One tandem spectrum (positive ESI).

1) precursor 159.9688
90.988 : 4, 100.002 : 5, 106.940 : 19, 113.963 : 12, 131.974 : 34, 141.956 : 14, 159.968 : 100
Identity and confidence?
Neutral losses: CO to 131.974, CH2O2 to 113.963. It comes off at 58 s.

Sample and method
Acquired on: maXis
Preparation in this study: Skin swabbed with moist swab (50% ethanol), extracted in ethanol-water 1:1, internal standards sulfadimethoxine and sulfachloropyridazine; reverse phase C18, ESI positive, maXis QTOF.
Run type: pooled QC
Method: C18 reverse phase, ESI positive, maXis
Study: Shiseido skin samples
